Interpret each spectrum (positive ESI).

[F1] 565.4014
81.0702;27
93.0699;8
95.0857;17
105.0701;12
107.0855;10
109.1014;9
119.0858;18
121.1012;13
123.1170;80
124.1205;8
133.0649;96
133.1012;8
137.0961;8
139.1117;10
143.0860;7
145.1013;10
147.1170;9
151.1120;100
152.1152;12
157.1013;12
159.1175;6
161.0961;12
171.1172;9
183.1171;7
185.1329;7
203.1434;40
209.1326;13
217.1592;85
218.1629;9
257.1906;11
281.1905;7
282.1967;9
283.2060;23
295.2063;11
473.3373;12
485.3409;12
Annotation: Low-mass fragments fit 171.1172 C13H15+, 159.1175 C12H15+, 157.1013 C12H13+, 151.1120 C10H15O+, 147.1170 C11H15+, 145.1013 C11H13+, 143.0860 C11H11+, 139.1117 C9H15O+, 137.0961 C9H13O+, 133.1012 C10H13+, 123.1170 C9H15+, 121.1012 C9H13+, 119.0858 C9H11+, 109.1014 C8H13+, 107.0855 C8H11+, 105.0701 C8H9+, 95.0857 C7H11+, 93.0699 C7H9+, 81.0702 C6H9+. Candidate ion formulas, none certain: C35H53N2O4+ (97% of fragment height). Retention 664 s.

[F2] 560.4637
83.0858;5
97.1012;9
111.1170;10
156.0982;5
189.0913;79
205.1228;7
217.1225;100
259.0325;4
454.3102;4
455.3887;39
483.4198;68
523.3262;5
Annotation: Low-mass fragments fit 111.1170 C8H15+, 97.1012 C7H13+, 83.0858 C6H11+. Retention 666 s.

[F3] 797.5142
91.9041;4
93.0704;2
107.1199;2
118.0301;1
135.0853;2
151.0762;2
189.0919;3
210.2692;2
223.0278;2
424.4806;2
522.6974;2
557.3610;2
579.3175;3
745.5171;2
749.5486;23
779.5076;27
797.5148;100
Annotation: Low-mass fragments fit 151.0762 C9H11O2+, 93.0704 C7H9+. Retention 668 s.

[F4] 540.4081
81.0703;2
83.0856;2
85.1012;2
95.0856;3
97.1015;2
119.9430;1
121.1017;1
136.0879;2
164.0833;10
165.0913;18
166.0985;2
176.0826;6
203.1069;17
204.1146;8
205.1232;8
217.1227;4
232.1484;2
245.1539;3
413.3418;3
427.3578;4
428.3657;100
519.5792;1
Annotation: Candidate ion formulas, none certain: C31H58NO4S+ (93% of fragment height). If C31H58NO4S+: main product ions: 427.3578 C29H47O2+, 205.1232 C13H17O2+, 203.1069 C13H15O2+, 165.0913 C10H13O2+. Retention 670 s.

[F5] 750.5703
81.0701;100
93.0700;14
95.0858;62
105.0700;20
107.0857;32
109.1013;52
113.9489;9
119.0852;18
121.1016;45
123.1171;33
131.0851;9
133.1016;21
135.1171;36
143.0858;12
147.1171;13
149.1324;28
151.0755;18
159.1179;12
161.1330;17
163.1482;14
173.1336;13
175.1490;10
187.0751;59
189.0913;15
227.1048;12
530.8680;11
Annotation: Low-mass fragments fit 163.1482 C12H19+, 161.1330 C12H17+, 149.1324 C11H17+, 147.1171 C11H15+, 143.0858 C11H11+, 135.1171 C10H15+, 133.1016 C10H13+, 131.0851 C10H11+, 123.1171 C9H15+, 121.1016 C9H13+, 119.0852 C9H11+, 109.1013 C8H13+, 107.0857 C8H11+, 105.0700 C8H9+, 95.0858 C7H11+, 93.0700 C7H9+, 81.0701 C6H9+. Candidate ion formulas, none certain: C47H76NO6+ (97% of fragment height). Retention 670 s.

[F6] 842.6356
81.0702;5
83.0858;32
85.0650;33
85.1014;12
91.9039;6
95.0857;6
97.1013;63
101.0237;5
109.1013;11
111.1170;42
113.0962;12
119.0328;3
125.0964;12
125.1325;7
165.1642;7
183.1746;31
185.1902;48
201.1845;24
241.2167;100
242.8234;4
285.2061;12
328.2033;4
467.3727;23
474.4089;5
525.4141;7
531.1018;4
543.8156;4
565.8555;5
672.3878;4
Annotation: Low-mass fragments fit 165.1642 C12H21+, 125.1325 C9H17+, 125.0964 C8H13O+, 113.0962 C7H13O+, 111.1170 C8H15+, 109.1013 C8H13+, 97.1013 C7H13+, 95.0857 C7H11+, 85.1014 C6H13+, 85.0650 C5H9O+, 83.0858 C6H11+, 81.0702 C6H9+. Retention 676 s.

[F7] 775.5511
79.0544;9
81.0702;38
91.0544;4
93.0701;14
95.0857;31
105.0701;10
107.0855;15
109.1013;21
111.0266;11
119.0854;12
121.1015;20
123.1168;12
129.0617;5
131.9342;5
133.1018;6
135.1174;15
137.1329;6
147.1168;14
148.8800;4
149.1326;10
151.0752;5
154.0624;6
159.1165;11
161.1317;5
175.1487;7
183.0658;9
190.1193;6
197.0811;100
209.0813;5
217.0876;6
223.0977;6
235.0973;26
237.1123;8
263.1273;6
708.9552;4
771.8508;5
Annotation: Low-mass fragments fit 159.1165 C12H15+, 149.1326 C11H17+, 147.1168 C11H15+, 137.1329 C10H17+, 135.1174 C10H15+, 133.1018 C10H13+, 123.1168 C9H15+, 121.1015 C9H13+, 119.0854 C9H11+, 109.1013 C8H13+, 107.0855 C8H11+, 105.0701 C8H9+, 95.0857 C7H11+, 93.0701 C7H9+, 81.0702 C6H9+, 79.0544 C6H7+. Retention 680 s.

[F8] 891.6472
79.0545;4 = C6H7+
81.0701;5 = C6H9+
91.0544;7 = C7H7+
93.0410;3
93.0698;3 = C7H9+
95.0856;6 = C7H11+
105.0701;5 = C8H9+
107.0856;4 = C8H11+
109.1023;3
121.1011;5 = C9H13+
129.0694;3 = C10H9+
131.0854;3 = C10H11+
133.1017;3 = C10H13+
319.2708;3
485.3813;3 = C26H54NaO6+
568.6576;3
613.4251;14
615.4397;17
742.9713;3
809.6141;3
891.6473;100 = C57H88NaO6+ (precursor)
Annotation: Ion C57H88NaO6+, likely [M+Na]+ of C57H88O6; structure open. Likely class: Glycerolipids. Retention 681 s.

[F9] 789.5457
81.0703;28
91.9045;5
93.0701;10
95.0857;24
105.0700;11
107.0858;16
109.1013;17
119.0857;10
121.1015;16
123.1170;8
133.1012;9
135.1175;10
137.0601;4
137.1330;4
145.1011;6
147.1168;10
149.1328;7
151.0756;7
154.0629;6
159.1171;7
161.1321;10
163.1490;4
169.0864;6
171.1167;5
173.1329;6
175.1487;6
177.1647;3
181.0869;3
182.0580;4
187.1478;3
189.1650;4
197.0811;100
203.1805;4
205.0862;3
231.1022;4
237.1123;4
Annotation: Low-mass fragments fit 173.1329 C13H17+, 161.1321 C12H17+, 159.1171 C12H15+, 149.1328 C11H17+, 147.1168 C11H15+, 145.1011 C11H13+, 135.1175 C10H15+, 133.1012 C10H13+, 123.1170 C9H15+, 121.1015 C9H13+, 119.0857 C9H11+, 109.1013 C8H13+, 107.0858 C8H11+, 105.0700 C8H9+, 95.0857 C7H11+, 93.0701 C7H9+, 81.0703 C6H9+. Retention 691 s.

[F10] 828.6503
79.0545;5 = C6H7+
81.0702;32 = C6H9+
83.0858;4
93.0701;11 = C7H9+
95.0857;28 = C7H11+
97.1014;3
105.0700;6 = C8H9+
107.0858;15 = C8H11+
109.1013;19 = C8H13+
119.0858;7 = C9H11+
121.1014;16 = C9H13+
123.1169;9 = C9H15+
133.1012;6 = C10H13+
135.1170;10 = C10H15+
137.0598;3
137.1328;5 = C10H17+
145.1011;4
147.1173;10 = C11H15+
149.1326;13 = C11H17+
151.0758;5 = C9H11O2+
154.0625;3
159.1171;4 = C12H15+
161.1325;6 = C12H17+
163.1480;6 = C12H19+
169.0866;4
173.1325;3
175.1484;7 = C13H19+
177.1642;4
187.1482;3
189.1642;5 = C14H21+
197.0811;100 = C10H13O4+
201.1640;3
231.1023;5 = C14H15O3+
237.1124;3
249.1127;3
263.1285;5 = C15H19O4+
Annotation: Best ion formula, uncertain: C54H86NO5+. Retention 692 s.

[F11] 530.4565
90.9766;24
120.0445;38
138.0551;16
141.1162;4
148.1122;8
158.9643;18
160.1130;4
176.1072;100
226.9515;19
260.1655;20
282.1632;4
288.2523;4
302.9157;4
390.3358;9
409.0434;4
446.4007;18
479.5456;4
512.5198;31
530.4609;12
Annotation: Low-mass fragments fit 148.1122 C10H14N+, 138.0551 C7H8NO2+. Retention 694 s.

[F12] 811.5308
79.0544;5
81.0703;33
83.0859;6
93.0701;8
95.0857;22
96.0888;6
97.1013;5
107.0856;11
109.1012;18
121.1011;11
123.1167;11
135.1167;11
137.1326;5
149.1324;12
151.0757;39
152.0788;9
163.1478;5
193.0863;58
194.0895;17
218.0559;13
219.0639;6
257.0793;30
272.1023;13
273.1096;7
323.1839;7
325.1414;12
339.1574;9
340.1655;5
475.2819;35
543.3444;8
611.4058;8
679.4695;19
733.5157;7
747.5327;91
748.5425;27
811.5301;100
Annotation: Low-mass fragments fit 163.1478 C12H19+, 149.1324 C11H17+, 137.1326 C10H17+, 135.1167 C10H15+, 123.1167 C9H15+, 121.1011 C9H13+, 109.1012 C8H13+, 107.0856 C8H11+, 97.1013 C7H13+, 95.0857 C7H11+, 93.0701 C7H9+, 83.0859 C6H11+, 81.0703 C6H9+, 79.0544 C6H7+. Retention 696 s.

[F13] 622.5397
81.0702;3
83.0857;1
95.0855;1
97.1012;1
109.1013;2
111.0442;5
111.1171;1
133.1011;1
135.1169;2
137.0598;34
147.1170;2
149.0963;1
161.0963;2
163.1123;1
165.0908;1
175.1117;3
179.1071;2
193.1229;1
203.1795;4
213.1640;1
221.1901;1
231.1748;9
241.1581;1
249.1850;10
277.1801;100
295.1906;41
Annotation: Candidate ion formulas, none certain: C38H72NO5+ (100% of fragment height). The first would be C38H68O5 as [M+NH4]+. If C38H72NO5+: main product ions: 295.1906 C17H27O4+, 277.1801 C17H25O3+, 249.1850 C16H25O2+, 231.1748 C16H23O+, 203.1795 C15H23+, 137.0598 C8H9O2+, 111.0442 C6H7O2+. Retention 717 s.

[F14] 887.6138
79.0544;4 = C6H7+
81.0700;5 = C6H9+
91.0543;7 = C7H7+
93.0698;5 = C7H9+
95.0857;4 = C7H11+
105.0700;3 = C8H9+
107.0856;3 = C8H11+
117.0699;2 = C9H9+
119.0860;3 = C9H11+
129.0698;3 = C10H9+
133.1012;3 = C10H13+
135.0804;3 = C9H11O+
135.8909;2
149.0959;3 = C10H13O+
161.0957;2 = C11H13O+
171.1168;2 = C13H15+
297.1829;6 = C18H26NaO2+
299.1992;2 = C18H28NaO2+
405.8495;2
495.3754;2
520.1298;2
611.4081;32
613.4204;12
624.0861;2
887.6157;100 = C57H84NaO6+ (precursor)
Annotation: Best ion formula, uncertain: C57H84NaO6+. Retention 746 s.

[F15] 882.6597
79.0543;37 = C6H7+
81.0700;34 = C6H9+
83.0859;13 = C6H11+
91.0544;66 = C7H7+
93.0701;53 = C7H9+
95.0855;37 = C7H11+
105.0702;38 = C8H9+
107.0855;22 = C8H11+
111.0805;15 = C7H11O+
117.0701;39 = C9H9+
119.0853;36 = C9H11+
121.1013;19 = C9H13+
129.0697;64 = C10H9+
131.0855;37 = C10H11+
133.1011;28 = C10H13+
135.0806;33 = C9H11O+
141.0698;14 = C11H9+
143.0856;23 = C11H11+
145.1014;24 = C11H13+
147.0817;12
147.1171;12 = C11H15+
148.0883;15 = C10H12O+•
149.0961;50 = C10H13O+
157.1015;25 = C12H13+
159.1170;23 = C12H15+
161.0967;18 = C11H13O+
161.1323;14 = C12H17+
169.1013;20 = C13H13+
171.1172;34 = C13H15+
173.1326;18 = C13H17+
175.1126;17 = C12H15O+
239.1797;12 = C18H23+
241.1951;22 = C18H25+
257.1898;32 = C18H25O+
259.2059;100 = C18H27O+
589.4239;19 = C39H57O4+
Annotation: Best ion formula, uncertain: C57H88NO6+. Retention 747 s.

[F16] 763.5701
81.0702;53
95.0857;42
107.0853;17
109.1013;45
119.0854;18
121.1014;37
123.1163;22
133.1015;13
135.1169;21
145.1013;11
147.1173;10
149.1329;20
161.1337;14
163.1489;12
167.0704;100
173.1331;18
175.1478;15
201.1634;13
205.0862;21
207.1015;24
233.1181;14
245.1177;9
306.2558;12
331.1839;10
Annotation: Low-mass fragments fit 173.1331 C13H17+, 163.1489 C12H19+, 149.1329 C11H17+, 147.1173 C11H15+, 145.1013 C11H13+, 135.1169 C10H15+, 133.1015 C10H13+, 123.1163 C9H15+, 121.1014 C9H13+, 119.0854 C9H11+, 109.1013 C8H13+, 107.0853 C8H11+, 95.0857 C7H11+, 81.0702 C6H9+. Retention 758 s.

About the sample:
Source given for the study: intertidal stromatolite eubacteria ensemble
Acquired on: Q Exactive
Preparation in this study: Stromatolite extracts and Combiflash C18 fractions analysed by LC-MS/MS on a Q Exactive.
Sample: setting: intertidal pool
Data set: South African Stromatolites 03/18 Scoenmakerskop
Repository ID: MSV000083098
